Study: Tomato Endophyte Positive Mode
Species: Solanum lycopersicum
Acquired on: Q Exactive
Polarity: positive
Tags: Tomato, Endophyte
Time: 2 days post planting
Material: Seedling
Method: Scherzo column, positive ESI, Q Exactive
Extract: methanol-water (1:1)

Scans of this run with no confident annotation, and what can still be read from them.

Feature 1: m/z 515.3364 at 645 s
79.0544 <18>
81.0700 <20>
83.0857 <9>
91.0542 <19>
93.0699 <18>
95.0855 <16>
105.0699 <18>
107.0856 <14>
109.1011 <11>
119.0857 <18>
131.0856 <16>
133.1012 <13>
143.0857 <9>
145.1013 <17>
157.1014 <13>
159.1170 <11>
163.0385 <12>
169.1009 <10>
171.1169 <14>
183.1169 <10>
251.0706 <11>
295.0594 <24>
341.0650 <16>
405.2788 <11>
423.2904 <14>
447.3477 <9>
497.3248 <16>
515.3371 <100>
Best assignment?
Ion formula C31H47O6+; adduct and structure open. (p = 0.93).
Peaks: 79.0544: C6H7+ | 81.0700: C6H9+ | 83.0857: C6H11+ | 91.0542: C7H7+ | 93.0699: C7H9+ | 95.0855: C7H11+ | 105.0699: C8H9+ | 107.0856: C8H11+ | 109.1011: C8H13+ | 119.0857: C9H11+ | 131.0856: C10H11+ | 133.1012: C10H13+ | 143.0857: C11H11+ | 145.1013: C11H13+ | 157.1014: C12H13+ | 159.1170: C12H15+ | 163.0385: C9H7O3+ | 169.1009: C13H13+ | 171.1169: C13H15+ | 183.1169: C14H15+ | 251.0706: C16H11O3+ | 405.2788: C28H37O2+ | 423.2904: C28H39O3+ (C3H8O3 lost) | 497.3248: C31H45O5+ (H2O lost) | 515.3371: C31H47O6+ precursor

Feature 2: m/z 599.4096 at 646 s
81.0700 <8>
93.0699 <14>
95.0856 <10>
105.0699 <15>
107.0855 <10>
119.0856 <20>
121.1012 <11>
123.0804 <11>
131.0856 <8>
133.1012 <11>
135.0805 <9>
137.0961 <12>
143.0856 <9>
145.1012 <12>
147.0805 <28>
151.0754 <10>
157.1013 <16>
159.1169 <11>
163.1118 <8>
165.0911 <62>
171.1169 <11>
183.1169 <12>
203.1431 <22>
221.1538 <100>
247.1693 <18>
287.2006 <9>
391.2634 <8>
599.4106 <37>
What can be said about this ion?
Best ion formula, uncertain: C40H55O4+. (p = 0.81).
Peaks: 81.0700: C6H9+ | 93.0699: C7H9+ | 95.0856: C7H11+ | 105.0699: C8H9+ | 107.0855: C8H11+ | 119.0856: C9H11+ | 121.1012: C9H13+ | 123.0804: C8H11O+ | 131.0856: C10H11+ | 133.1012: C10H13+ | 135.0805: C9H11O+ | 137.0961: C9H13O+ | 143.0856: C11H11+ | 145.1012: C11H13+ | 147.0805: C10H11O+ | 151.0754: C9H11O2+ | 157.1013: C12H13+ | 159.1169: C12H15+ | 163.1118: C11H15O+ | 165.0911: C10H13O2+ | 171.1169: C13H15+ | 183.1169: C14H15+ | 203.1431: C14H19O+ | 221.1538: C14H21O2+ | 247.1693: C16H23O2+ | 287.2006: C19H27O2+ | 391.2634: C27H35O2+ | 599.4106: C40H55O4+ precursor

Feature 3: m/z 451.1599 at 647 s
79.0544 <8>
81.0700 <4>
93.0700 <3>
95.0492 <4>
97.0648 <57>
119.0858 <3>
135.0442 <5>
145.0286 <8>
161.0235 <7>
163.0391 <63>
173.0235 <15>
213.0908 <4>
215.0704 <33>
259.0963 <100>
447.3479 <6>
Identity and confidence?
Best ion formula, uncertain: C22H27O10+. (p = 0.82).
Peaks: 79.0544: C6H7+ | 97.0648: C6H9O+ | 135.0442: C8H7O2+ | 145.0286: C9H5O2+ | 161.0235: C9H5O3+ | 163.0391: C9H7O3+ | 215.0704: C13H11O3+ | 259.0963: C15H15O4+

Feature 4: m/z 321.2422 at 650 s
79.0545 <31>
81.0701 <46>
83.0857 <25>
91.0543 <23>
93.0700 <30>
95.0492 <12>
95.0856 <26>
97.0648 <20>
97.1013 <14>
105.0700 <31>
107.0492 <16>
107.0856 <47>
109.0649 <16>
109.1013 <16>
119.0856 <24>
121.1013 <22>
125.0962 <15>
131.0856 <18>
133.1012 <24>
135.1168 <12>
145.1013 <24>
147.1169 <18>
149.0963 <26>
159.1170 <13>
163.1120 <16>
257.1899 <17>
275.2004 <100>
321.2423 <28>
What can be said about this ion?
A weak lead: FA 18:4;O ethyl ester, C20H32O3, [M+H]+. (p = 0.69).
Peaks: 79.0545: C6H7+ | 81.0701: C6H9+ | 83.0857: C6H11+ | 91.0543: C7H7+ | 93.0700: C7H9+ | 95.0492: C6H7O+ | 95.0856: C7H11+ | 97.0648: C6H9O+ | 97.1013: C7H13+ | 105.0700: C8H9+ | 107.0492: C7H7O+ | 107.0856: C8H11+ | 109.0649: C7H9O+ | 109.1013: C8H13+ | 119.0856: C9H11+ | 121.1013: C9H13+ | 125.0962: C8H13O+ | 131.0856: C10H11+ | 133.1012: C10H13+ | 135.1168: C10H15+ | 145.1013: C11H13+ | 147.1169: C11H15+ | 149.0963: C10H13O+ | 159.1170: C12H15+ | 163.1120: C11H15O+ | 257.1899: C18H25O+ (C2H8O2 lost) | 275.2004: C18H27O2+ (C2H6O lost) | 321.2423: C20H33O3+ precursor

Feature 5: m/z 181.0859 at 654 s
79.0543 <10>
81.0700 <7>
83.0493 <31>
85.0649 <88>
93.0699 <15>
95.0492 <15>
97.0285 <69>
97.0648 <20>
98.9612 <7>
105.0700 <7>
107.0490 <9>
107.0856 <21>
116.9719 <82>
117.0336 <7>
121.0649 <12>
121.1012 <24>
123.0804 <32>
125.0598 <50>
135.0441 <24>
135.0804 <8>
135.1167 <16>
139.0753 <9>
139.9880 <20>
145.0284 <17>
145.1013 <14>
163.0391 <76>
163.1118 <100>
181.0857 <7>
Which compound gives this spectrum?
Ion formula C10H13O3+; adduct and structure open. (p = 0.99).
Peaks: 79.0543: C6H7+ | 81.0700: C6H9+ | 83.0493: C5H7O+ (C5H6O2 lost) | 85.0649: C5H9O+ (C5H4O2 lost) | 93.0699: C7H9+ (C3H4O3 lost) | 95.0492: C6H7O+ (C4H6O2 lost) | 97.0285: C5H5O2+ (C5H8O lost) | 97.0648: C6H9O+ (C4H4O2 lost) | 105.0700: C8H9+ (C2H4O3 lost) | 107.0490: C7H7O+ (C3H6O2 lost) | 107.0856: C8H11+ (C2H2O3 lost) | 117.0336: C8H5O+ (C2H8O2 lost) | 121.0649: C8H9O+ (C2H4O2 lost) | 123.0804: C8H11O+ (C2H2O2 lost) | 125.0598: C7H9O2+ (C3H4O lost) | 135.0441: C8H7O2+ (C2H6O lost) | 135.0804: C9H11O+ (CH2O2 lost) | 139.0753: C8H11O2+ (C2H2O lost) | 181.0857: C10H13O3+ precursor

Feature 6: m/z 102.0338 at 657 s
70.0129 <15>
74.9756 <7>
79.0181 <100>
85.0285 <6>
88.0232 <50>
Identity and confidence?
No formula scored well. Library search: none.

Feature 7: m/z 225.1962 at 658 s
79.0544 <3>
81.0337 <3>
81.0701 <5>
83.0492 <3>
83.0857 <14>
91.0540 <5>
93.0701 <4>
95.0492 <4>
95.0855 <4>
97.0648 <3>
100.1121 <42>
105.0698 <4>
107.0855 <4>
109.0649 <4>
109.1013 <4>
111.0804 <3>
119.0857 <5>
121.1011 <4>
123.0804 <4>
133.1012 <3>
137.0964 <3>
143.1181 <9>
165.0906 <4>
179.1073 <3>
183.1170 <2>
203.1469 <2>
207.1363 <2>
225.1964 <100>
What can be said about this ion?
[M+H]+ of C13H24N2O; best candidate, uncertain: Dicyclohexylurea, O=C(NC1CCCCC1)NC1CCCCC1. (p = 0.68).
Possible structures for C13H24N2O [M+H]+ (probability): Dicyclohexylurea, O=C(NC1CCCCC1)NC1CCCCC1, p=68% | not listed, p=32%
Peaks: 79.0544: C6H7+ | 81.0337: C5H5O+ | 81.0701: C6H9+ | 83.0492: C5H7O+ | 83.0857: C6H11+ | 91.0540: C7H7+ | 93.0701: C7H9+ | 95.0492: C6H7O+ | 95.0855: C7H11+ | 97.0648: C6H9O+ | 100.1121: C6H14N+ | 105.0698: C8H9+ | 107.0855: C8H11+ | 109.0649: C7H9O+ | 109.1013: C8H13+ | 111.0804: C7H11O+ | 119.0857: C9H11+ | 121.1011: C9H13+ | 123.0804: C8H11O+ | 133.1012: C10H13+ (C3H12N2O lost) | 137.0964: C9H13O+ (C4H12N2 lost) | 143.1181: C7H15N2O+ (C6H10 lost) | 225.1964: C13H25N2O+ precursor

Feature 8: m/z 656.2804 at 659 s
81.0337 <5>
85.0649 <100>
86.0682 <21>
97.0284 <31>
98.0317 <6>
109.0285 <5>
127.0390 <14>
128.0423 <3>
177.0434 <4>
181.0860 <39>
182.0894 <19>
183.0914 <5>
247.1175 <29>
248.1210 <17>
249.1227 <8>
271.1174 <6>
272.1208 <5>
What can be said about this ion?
By mass alone: 127.0390 C6H7O3+, 97.0284 C5H5O2+, 85.0649 C5H9O+, 81.0337 C5H5O+. No formula scored well. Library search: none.

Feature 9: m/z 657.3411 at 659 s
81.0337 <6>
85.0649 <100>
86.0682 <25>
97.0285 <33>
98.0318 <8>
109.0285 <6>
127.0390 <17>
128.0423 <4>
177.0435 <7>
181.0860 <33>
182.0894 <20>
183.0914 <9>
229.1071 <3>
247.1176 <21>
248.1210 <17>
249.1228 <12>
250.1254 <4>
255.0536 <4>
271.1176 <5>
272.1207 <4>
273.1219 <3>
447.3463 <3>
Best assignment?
By mass alone: 127.0390 C6H7O3+, 109.0285 C6H5O2+, 97.0285 C5H5O2+, 85.0649 C5H9O+, 81.0337 C5H5O+. No formula scored well. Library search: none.

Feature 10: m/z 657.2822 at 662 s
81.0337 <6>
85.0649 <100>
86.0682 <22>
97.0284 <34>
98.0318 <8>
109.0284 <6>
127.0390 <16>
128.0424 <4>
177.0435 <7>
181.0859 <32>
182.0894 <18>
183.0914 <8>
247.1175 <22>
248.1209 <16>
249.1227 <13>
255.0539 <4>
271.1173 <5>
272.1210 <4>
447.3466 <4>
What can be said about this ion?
By mass alone: 127.0390 C6H7O3+, 109.0284 C6H5O2+, 97.0284 C5H5O2+, 85.0649 C5H9O+, 81.0337 C5H5O+. No formula scored well. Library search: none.

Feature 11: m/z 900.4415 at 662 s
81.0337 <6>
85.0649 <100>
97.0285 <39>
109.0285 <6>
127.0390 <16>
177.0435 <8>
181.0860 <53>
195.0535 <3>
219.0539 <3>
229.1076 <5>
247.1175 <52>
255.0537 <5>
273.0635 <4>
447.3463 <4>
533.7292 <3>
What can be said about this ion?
By mass alone: 127.0390 C6H7O3+, 109.0285 C6H5O2+, 97.0285 C5H5O2+, 85.0649 C5H9O+, 81.0337 C5H5O+. No formula scored well. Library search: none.

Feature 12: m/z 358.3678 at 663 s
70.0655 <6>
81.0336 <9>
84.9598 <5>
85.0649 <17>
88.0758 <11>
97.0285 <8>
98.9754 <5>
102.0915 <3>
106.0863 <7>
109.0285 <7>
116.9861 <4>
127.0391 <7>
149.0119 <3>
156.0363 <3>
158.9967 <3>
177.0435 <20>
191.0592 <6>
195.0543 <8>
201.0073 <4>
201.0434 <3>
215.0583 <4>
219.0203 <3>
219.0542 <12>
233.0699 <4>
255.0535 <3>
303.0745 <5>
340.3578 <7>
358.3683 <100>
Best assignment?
Best ion formula, uncertain: C22H48NO2+.

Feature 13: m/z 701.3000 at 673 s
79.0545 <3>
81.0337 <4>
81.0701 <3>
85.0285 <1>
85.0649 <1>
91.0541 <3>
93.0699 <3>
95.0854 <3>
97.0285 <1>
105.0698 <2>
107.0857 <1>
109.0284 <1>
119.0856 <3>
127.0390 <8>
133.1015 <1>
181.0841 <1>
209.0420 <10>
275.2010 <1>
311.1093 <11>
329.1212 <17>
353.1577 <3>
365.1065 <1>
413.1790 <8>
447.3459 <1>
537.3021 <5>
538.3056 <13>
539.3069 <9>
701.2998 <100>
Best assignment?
Ion C31H50NaO16+, likely [M+Na]+ of C31H50O16; structure open. (p = 0.84).
Peaks: 79.0545: C6H7+ | 81.0337: C5H5O+ | 81.0701: C6H9+ | 85.0285: C4H5O2+ | 85.0649: C5H9O+ | 91.0541: C7H7+ | 93.0699: C7H9+ | 95.0854: C7H11+ | 97.0285: C5H5O2+ | 105.0698: C8H9+ | 107.0857: C8H11+ | 109.0284: C6H5O2+ | 119.0856: C9H11+ | 127.0390: C6H7O3+ | 133.1015: C10H13+ | 181.0841: C8H14NaO3+ | 209.0420: C8H10NaO5+ | 275.2010: C18H27O2+ | 311.1093: C13H20NaO7+ | 329.1212: C13H22NaO8+ | 353.1577: C16H26NaO7+ | 537.3021: C27H46NaO9+ | 539.3069: C25H47O12+ | 701.2998: C31H50NaO16+ precursor

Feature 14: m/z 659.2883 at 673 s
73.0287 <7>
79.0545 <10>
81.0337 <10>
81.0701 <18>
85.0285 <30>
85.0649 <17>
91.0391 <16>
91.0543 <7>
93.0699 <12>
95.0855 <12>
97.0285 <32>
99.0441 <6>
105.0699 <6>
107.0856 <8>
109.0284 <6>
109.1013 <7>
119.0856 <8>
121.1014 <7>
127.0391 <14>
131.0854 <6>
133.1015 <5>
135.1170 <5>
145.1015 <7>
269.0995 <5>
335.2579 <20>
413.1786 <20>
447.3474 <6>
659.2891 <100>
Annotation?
Ion C29H48NaO15+, likely [M+Na]+ of C29H48O15; structure open. (p = 0.88).
Peaks: 73.0287: C3H5O2+ | 79.0545: C6H7+ | 81.0337: C5H5O+ | 81.0701: C6H9+ | 85.0285: C4H5O2+ | 85.0649: C5H9O+ | 91.0391: C3H7O3+ | 91.0543: C7H7+ | 93.0699: C7H9+ | 95.0855: C7H11+ | 97.0285: C5H5O2+ | 99.0441: C5H7O2+ | 105.0699: C8H9+ | 107.0856: C8H11+ | 109.0284: C6H5O2+ | 109.1013: C8H13+ | 119.0856: C9H11+ | 121.1014: C9H13+ | 127.0391: C6H7O3+ | 131.0854: C10H11+ | 133.1015: C10H13+ | 135.1170: C10H15+ | 145.1015: C11H13+ | 269.0995: C11H18NaO6+ | 335.2579: C21H35O3+ | 413.1786: C18H30NaO9+ | 659.2891: C29H48NaO15+ precursor

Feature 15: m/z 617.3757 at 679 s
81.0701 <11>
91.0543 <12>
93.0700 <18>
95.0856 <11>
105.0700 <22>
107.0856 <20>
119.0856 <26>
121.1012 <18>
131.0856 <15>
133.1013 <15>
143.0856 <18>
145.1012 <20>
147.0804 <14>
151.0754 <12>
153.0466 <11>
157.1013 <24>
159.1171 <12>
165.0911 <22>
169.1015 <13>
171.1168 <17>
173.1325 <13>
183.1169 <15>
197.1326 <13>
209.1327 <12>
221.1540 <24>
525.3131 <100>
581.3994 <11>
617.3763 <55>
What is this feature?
Neutral losses: HCl to 581.3994. By mass alone: 173.1325 C13H17+, 171.1168 C13H15+, 169.1015 C13H13+, 159.1171 C12H15+, 157.1013 C12H13+, 145.1012 C11H13+, 143.0856 C11H11+, 133.1013 C10H13+, 131.0856 C10H11+, 121.1012 C9H13+, 119.0856 C9H11+, 107.0856 C8H11+, 105.0700 C8H9+, 95.0856 C7H11+, 93.0700 C7H9+, 91.0543 C7H7+, 81.0701 C6H9+. Formula candidates: C39H54O4P+ 0.14; C29H53N4O10+ 0.09. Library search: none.

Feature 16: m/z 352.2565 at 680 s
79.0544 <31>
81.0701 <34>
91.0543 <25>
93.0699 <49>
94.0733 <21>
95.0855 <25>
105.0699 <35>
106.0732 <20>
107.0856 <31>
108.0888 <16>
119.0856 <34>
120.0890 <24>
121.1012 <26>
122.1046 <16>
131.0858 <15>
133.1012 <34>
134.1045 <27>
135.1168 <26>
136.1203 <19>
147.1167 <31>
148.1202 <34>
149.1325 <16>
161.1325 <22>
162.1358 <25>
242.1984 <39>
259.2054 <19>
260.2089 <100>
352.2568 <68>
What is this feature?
Ion formula C21H35O4+; adduct and structure open. What was isolated is the M+1 isotope of that ion. (p = 0.97)

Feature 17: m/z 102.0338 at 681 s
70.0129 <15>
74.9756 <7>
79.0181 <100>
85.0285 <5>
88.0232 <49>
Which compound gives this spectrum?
No formula scored well. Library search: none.

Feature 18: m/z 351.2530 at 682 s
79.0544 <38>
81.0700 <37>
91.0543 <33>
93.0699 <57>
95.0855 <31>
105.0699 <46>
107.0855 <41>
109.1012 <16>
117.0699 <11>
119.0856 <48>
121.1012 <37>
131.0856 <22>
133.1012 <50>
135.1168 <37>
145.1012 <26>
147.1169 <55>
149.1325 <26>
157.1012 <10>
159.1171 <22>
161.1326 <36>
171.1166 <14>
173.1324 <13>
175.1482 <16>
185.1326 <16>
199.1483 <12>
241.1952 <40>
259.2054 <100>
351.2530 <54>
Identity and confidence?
Ion C21H35O4+, likely [M+H]+ of C21H34O4; structure open. (p = 0.93).
Peaks: 79.0544: C6H7+ | 81.0700: C6H9+ | 91.0543: C7H7+ | 93.0699: C7H9+ | 95.0855: C7H11+ | 105.0699: C8H9+ | 107.0855: C8H11+ | 109.1012: C8H13+ | 117.0699: C9H9+ | 119.0856: C9H11+ | 121.1012: C9H13+ | 131.0856: C10H11+ | 133.1012: C10H13+ | 135.1168: C10H15+ | 145.1012: C11H13+ | 147.1169: C11H15+ | 149.1325: C11H17+ | 157.1012: C12H13+ | 159.1171: C12H15+ | 161.1326: C12H17+ | 171.1166: C13H15+ | 173.1324: C13H17+ | 175.1482: C13H19+ | 185.1326: C14H17+ | 241.1952: C18H25+ | 259.2054: C18H27O+ (C3H8O3 lost) | 351.2530: C21H35O4+ precursor

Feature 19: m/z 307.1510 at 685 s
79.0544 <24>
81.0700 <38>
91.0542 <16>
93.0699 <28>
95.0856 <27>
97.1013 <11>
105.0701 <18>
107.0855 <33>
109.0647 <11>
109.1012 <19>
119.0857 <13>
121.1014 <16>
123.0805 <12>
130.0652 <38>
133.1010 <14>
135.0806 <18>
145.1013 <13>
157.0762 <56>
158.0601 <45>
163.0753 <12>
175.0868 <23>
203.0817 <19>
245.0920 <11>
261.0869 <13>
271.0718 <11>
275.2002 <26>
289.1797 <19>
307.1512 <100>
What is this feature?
Ion formula C15H24NaO5+; adduct and structure open. This ion alone may not settle the call. (p = 0.91).
Peaks: 79.0544: C6H7+ | 81.0700: C6H9+ | 91.0542: C7H7+ | 93.0699: C7H9+ | 95.0856: C7H11+ | 97.1013: C7H13+ | 105.0701: C8H9+ | 107.0855: C8H11+ | 109.0647: C7H9O+ | 109.1012: C8H13+ | 119.0857: C9H11+ | 121.1014: C9H13+ | 123.0805: C8H11O+ | 133.1010: C10H13+ | 135.0806: C9H11O+ | 145.1013: C11H13+ | 163.0753: C10H11O2+ | 307.1512: C15H24NaO5+ precursor
